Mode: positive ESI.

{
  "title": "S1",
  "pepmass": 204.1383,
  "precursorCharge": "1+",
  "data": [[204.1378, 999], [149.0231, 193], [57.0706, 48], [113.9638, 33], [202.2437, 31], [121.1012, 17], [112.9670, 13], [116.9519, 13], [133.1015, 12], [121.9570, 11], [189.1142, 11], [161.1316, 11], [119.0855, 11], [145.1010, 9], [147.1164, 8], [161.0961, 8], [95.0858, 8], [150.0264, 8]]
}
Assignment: Ion formula probably C13H18NO+. Observed at 3273 s.

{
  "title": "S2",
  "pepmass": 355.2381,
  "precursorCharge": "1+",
  "data": [[219.1740, 999, "C15H23O+"], [253.1583, 254, "C18H21O+"], [95.0859, 210, "C7H11+"], [220.1776, 189], [157.0647, 180, "C11H9O+"], [81.0703, 180, "C6H9+"], [83.0860, 141, "C6H11+"], [97.1015, 139, "C7H13+"], [234.1850, 137, "C15H24NO+"], [109.1013, 118, "C8H13+"], [69.0705, 116, "C5H9+"], [57.0706, 106, "C4H9+"], [71.0860, 94, "C5H11+"], [91.0583, 85], [285.0083, 81], [121.1012, 79, "C9H13+"], [67.0549, 79, "C5H7+"], [149.0707, 77, "C8H9N2O+"]]
}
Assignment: Ion formula probably C22H31N2O2+. This spectrum alone may not be enough to confirm it. (p = 0.57). Observed at 3276 s.
Possible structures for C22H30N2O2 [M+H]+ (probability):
1-[(3,5-ditert-butyl-4-hydroxyphenyl)methyl]-3-phenylurea, CC(C)(C)c1cc(CNC(=O)Nc2ccccc2)cc(C(C)(C)C)c1O (0.17)
none of these (0.83)

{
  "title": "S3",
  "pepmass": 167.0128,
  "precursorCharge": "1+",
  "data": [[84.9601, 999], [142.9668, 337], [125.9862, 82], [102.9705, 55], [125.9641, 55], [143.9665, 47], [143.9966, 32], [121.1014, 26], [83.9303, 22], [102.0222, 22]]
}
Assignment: Likely inorganic or metal-containing ion. (p = 0.80). Observed at 3276 s.

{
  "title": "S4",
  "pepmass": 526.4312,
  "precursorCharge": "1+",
  "data": [[89.0601, 999], [133.0858, 603], [219.1741, 209, "C15H23O+"], [177.1119, 96], [310.1538, 51], [134.0893, 42], [90.0633, 37], [57.0706, 35], [71.0861, 35], [212.1180, 29], [81.0702, 29], [87.0443, 28], [85.1015, 27], [95.0859, 25], [310.1902, 24]]
}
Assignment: Ion formula probably C27H60NO8+. (p = 0.69). Observed at 3275 s.
Possible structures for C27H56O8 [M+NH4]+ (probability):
CCCCCCCCCCCCCOCCOCCOCCOCCOCCOCCOCCO (0.44)
CC(C)CCCCCCCCCCOCCOCCOCCOCCOCCOCCOCCO (0.03)
none of these (0.53)

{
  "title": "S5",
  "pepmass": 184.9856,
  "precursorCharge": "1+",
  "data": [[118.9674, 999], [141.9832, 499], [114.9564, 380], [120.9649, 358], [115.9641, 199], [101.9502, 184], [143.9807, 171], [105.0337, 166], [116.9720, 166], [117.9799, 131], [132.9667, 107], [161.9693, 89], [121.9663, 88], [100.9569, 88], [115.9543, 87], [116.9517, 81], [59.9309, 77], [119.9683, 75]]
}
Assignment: Likely inorganic or metal-containing ion. (p = 0.80). Observed at 3278 s.

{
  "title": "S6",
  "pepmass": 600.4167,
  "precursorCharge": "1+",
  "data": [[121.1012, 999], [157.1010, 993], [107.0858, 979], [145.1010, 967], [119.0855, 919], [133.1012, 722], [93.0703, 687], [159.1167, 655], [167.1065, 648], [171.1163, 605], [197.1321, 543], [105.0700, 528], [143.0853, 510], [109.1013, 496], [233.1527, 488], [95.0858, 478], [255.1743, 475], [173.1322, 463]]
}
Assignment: Small ions: 173.1322 C13H17+, 159.1167 C12H15+, 157.1010 C12H13+, 145.1010 C11H13+, 143.0853 C11H11+, 133.1012 C10H13+, 121.1012 C9H13+, 119.0855 C9H11+, 109.1013 C8H13+, 107.0858 C8H11+, 105.0700 C8H9+, 95.0858 C7H11+, 93.0703 C7H9+. Observed at 3275 s.

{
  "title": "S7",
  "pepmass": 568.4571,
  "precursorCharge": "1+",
  "data": [[368.3516, 999, "C23H46NO2+"], [123.1168, 464, "C9H15+"], [311.2939, 320, "C20H39O2+"], [369.3551, 278], [102.0916, 195, "C5H12NO+"], [81.0704, 125, "C6H9+"], [312.2969, 75], [62.0607, 56, "C2H8NO+"], [394.3679, 54, "C25H48NO2+"], [124.1203, 45], [89.0602, 38], [84.0812, 35], [568.4574, 28, "C33H62NO6+ precursor"], [95.0858, 26], [370.3580, 21]]
}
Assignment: Likely formula C33H61NO6 ([M+H]+, ion C33H62NO6+). (p = 0.83). Observed at 3275 s.
Possible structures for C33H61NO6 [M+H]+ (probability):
CCCCCCCCCCCCCCCCCC(=O)OCCN1C(C)(C)CC(OC(=O)CCC(=O)O)CC1(C)C (in silico) (0.21)
none of these (0.79)

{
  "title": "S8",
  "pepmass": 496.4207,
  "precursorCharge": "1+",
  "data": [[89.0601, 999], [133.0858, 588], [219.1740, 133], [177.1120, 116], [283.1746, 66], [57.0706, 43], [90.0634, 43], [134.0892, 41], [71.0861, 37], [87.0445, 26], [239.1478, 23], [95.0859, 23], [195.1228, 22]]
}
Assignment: Small ions: 133.0858 C6H13O3+, 89.0601 C4H9O2+. Commonly read as 133.0858 (polyethylene glycol unit), 89.0601 (polyethylene glycol unit), though other structures fit. Observed at 3273 s.

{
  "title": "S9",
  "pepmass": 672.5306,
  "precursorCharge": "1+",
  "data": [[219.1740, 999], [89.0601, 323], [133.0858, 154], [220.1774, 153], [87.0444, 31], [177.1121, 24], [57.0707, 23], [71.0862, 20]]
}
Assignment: Small ions: 133.0858 C6H13O3+, 89.0601 C4H9O2+. Commonly read as 133.0858 (polyethylene glycol unit), 89.0601 (polyethylene glycol unit), though other structures fit. Observed at 3274 s.

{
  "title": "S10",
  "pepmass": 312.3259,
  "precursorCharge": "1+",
  "data": [[312.3252, 999, "C20H42NO+ precursor"], [57.0706, 298, "C4H9+"], [71.0861, 214, "C5H11+"], [95.0858, 163, "C7H11+"], [69.0705, 163, "C5H9+"], [270.2786, 151, "C17H36NO+ (loss of C3H6)"], [85.1016, 145, "C6H13+"], [83.0860, 139, "C6H11+"], [76.0763, 135], [81.0703, 128, "C6H9+"], [109.1013, 123, "C8H13+"], [58.0658, 99], [97.1014, 93, "C7H13+"], [219.1741, 91], [161.0961, 88], [123.1169, 78, "C9H15+"], [72.0450, 70], [67.0548, 62, "C5H7+"]]
}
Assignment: Ion formula probably C20H42NO+. (p = 0.90). Observed at 3276 s.

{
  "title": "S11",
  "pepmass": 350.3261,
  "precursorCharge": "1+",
  "data": [[89.0601, 999], [151.0963, 602, "C6H15O4+"], [88.0220, 335], [81.0703, 269, "C6H9+"], [95.0859, 245, "C7H11+"], [109.1014, 226, "C8H13+"], [57.0706, 184, "C4H9+"], [123.1168, 136, "C9H15+"], [133.0857, 135], [69.0705, 130, "C5H9+"], [83.0860, 123, "C6H11+"], [67.0548, 117, "C5H7+"], [107.0858, 98, "C8H11+"], [71.0860, 90, "C5H11+"], [93.0702, 88, "C7H9+"], [121.1015, 86, "C9H13+"], [135.1167, 74, "C10H15+"], [265.1205, 73]]
}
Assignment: [M+NH4]+ of C19H40O4; a weak lead is 2-[2-(2-tridecoxyethoxy)ethoxy]ethanol, CCCCCCCCCCCCCOCCOCCOCCO or something close to it. (p = 0.51). Observed at 3274 s.
Possible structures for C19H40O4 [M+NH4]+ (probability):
2-[2-(2-tridecoxyethoxy)ethoxy]ethanol, CCCCCCCCCCCCCOCCOCCOCCO (0.13)
none of these (0.87)

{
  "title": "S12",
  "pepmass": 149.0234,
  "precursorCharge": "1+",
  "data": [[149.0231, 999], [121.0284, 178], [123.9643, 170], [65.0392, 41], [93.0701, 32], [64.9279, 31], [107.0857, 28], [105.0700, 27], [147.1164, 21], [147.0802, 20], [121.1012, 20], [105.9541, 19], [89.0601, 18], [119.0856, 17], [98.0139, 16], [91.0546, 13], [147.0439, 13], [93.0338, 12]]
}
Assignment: Ion formula probably C8H5O3+. Observed at 3273 s.

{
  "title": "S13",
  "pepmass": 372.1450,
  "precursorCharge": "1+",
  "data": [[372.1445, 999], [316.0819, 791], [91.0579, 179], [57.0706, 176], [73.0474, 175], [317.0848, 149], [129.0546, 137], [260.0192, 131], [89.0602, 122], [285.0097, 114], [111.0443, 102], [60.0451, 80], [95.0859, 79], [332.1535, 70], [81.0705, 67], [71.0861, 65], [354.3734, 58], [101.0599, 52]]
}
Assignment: Ranked ion formulas (unconfirmed): C20H22NO6+ (52% of fragment height). Neutral losses: C4H8 to 316.0819. Small ions: 129.0546 C6H9O3+, 111.0443 C6H7O2+, 101.0599 C5H9O2+, 95.0859 C7H11+, 89.0602 C4H9O2+, 81.0705 C6H9+. Commonly read as 89.0602 (polyethylene glycol unit), though other structures fit. Observed at 3277 s.

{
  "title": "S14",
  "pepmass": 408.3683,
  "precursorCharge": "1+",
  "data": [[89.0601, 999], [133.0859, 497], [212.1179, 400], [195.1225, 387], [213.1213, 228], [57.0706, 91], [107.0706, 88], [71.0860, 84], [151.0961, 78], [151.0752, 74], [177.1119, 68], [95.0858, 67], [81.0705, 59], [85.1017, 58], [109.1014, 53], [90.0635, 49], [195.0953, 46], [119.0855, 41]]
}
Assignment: Small ions: 133.0859 C6H13O3+, 109.1014 C8H13+, 107.0706 C4H11O3+, 95.0858 C7H11+, 89.0601 C4H9O2+, 85.1017 C6H13+, 71.0860 C5H11+. Commonly read as 133.0859 (polyethylene glycol unit), 89.0601 (polyethylene glycol unit), though other structures fit. Observed at 3274 s.

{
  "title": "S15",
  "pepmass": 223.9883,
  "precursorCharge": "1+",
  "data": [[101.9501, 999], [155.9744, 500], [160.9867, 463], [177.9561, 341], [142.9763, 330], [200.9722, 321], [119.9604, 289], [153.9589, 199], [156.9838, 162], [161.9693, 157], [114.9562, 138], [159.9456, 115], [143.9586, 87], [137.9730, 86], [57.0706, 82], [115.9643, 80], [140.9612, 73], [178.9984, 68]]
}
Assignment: Likely inorganic or metal-containing ion. (p = 0.80). Observed at 3277 s.

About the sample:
Sample origin: Nelumbo nucifera
Instrument: Q Exactive
Study design: Lotus leaf (Nelumbinis Folium) was analysed by LC-MS/MS for a GNPS molecular networking workshop.
Method: Q Exactive
Material: leaf
Study: Workshop molecular network
Keywords: Lotus leaf (Nelumbinis Folium), GNPS
MassIVE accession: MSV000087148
